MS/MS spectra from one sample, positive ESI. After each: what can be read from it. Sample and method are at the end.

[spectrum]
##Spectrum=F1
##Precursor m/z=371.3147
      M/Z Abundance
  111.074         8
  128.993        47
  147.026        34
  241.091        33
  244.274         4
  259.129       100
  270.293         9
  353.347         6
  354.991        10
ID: Ion formula C22H43O4+; adduct and structure open. This scan alone may not settle the call. Much of the strong signal is not assigned to this ion. RT 715 s.

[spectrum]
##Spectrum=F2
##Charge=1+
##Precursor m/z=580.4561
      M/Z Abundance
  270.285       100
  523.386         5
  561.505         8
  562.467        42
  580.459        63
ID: Best ion formula, uncertain: C34H62NO6+. This scan alone may not settle the call. Much of the strong signal is not assigned to this ion. RT 718 s.

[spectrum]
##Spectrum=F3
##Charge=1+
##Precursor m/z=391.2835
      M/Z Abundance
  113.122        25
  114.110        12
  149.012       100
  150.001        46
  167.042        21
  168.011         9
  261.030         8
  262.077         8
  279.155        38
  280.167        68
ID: Best ion formula, uncertain: C24H39O4+. Much of the strong signal is not assigned to this ion. RT 736 s.

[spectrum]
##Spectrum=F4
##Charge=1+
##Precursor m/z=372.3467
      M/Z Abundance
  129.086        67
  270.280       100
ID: Best ion formula, uncertain: C22H46NO3+. This scan alone may not settle the call. (p = 0.79). RT 713 s.
Peak formulas, by exact mass: 270.280 = C17H36NO+

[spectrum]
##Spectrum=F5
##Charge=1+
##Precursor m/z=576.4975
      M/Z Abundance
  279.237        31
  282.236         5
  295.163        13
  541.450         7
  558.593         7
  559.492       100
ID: Best ion formula, uncertain: C36H66NO4+. This scan alone may not settle the call. RT 744 s.

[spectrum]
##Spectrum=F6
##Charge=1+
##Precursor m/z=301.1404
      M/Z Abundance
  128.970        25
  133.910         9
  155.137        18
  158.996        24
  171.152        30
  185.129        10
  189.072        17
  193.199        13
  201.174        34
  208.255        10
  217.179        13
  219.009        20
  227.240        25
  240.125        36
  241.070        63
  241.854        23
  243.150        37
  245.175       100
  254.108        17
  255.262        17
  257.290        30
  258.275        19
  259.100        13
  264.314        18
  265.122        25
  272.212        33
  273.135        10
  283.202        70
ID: Best ion formula, uncertain: C16H22NaO4+. This scan alone may not settle the call. RT 749 s.

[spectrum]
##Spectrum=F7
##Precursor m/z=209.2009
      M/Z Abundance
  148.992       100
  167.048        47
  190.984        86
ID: Likely siloxane background ion. This scan alone may not settle the call. (p = 0.90). RT 746 s.

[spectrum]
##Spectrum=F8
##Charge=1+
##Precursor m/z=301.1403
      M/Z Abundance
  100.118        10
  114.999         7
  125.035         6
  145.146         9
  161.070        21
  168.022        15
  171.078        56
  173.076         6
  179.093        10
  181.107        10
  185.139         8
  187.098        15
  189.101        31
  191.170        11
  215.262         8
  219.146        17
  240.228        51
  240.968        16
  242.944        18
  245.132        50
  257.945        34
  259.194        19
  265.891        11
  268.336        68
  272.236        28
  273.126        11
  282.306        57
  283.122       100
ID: Ion formula C16H22NaO4+; adduct and structure open. This scan alone may not settle the call. RT 717 s.

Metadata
Source: Homo sapiens
Sample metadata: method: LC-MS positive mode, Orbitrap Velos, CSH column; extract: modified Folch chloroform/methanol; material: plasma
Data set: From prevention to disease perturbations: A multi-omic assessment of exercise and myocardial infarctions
